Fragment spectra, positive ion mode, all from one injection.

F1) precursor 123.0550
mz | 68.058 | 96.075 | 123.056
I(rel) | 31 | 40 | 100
Best ion formula, uncertain: C6H7N2O+. A better scan would help confirm this. The spectrum may be mixed. RT 31.1 min. CE 53.

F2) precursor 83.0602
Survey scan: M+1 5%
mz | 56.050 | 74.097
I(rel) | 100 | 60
C4H7N2+; most likely C4H6N2 as [M+H]+. No structure assigned. RT 31.2 min. CE 53.
Peak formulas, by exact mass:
  56.050: C3H6N+ loss of HCN
Possible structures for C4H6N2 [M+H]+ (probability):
  Fomepizole, Cc1cn[nH]c1: 0.21
  4-methylimidazole, Cc1cnc[nH]1: 0.07
  other: 0.72

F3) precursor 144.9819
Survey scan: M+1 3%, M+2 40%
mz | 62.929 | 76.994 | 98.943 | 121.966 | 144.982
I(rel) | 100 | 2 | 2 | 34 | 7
Reads as inorganic or metal-containing ion. RT 31.2 min. CE 53.

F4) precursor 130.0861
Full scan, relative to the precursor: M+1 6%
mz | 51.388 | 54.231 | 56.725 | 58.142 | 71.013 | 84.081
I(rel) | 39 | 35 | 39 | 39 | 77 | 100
C6H12NO2+; most likely C6H11NO2 as [M+H]+. No structure assigned. A better scan would help confirm this. RT 31.2 min. CE 53.
Peak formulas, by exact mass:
  71.013: C3H3O2+ loss of C3H9N
  84.081: C5H10N+ loss of CH2O2
Possible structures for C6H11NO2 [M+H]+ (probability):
  cyclopropylalanine, CC(NC1CC1)C(=O)O: 0.24
  2-(prop-1-en-2-ylamino)propanoic acid, C=C(C)NC(C)C(=O)O: 0.04
  other: 0.72

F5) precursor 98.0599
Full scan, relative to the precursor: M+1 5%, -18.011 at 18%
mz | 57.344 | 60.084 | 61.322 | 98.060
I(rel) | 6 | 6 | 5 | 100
Composition C5H8NO+; not identified further. A better scan would help confirm this. RT 31.2 min. CE 53.

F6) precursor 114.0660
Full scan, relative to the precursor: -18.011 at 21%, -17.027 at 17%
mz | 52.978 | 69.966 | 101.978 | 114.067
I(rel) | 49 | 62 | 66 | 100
Composition C4H8N3O+; not identified further. A better scan would help confirm this. RT 31.2 min. CE 53.

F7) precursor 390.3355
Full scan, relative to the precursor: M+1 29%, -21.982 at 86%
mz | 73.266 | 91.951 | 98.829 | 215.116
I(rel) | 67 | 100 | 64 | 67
Composition C25H44NO2+; not identified further. A better scan would help confirm this. Some main peaks are unassigned, so the spectrum may be mixed. RT 31.2 min. CE 53.

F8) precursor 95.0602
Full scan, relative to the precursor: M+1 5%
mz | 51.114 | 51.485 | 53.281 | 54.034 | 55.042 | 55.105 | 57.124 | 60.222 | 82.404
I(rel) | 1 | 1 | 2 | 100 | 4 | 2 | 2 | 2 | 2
Composition C5H7N2+; not identified further. RT 31.2 min. CE 53.
Peak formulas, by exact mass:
  54.034: C3H4N+ loss of C2H3N

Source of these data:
Source: Rattus norvegicus
MS platform: Thermo Q Exactive Orbitrap
Time: 3 weeks treatment
Health: control (group housed)
Material: serum
Treatment: vehicle (saline)
Sample: group: Control
Dataset: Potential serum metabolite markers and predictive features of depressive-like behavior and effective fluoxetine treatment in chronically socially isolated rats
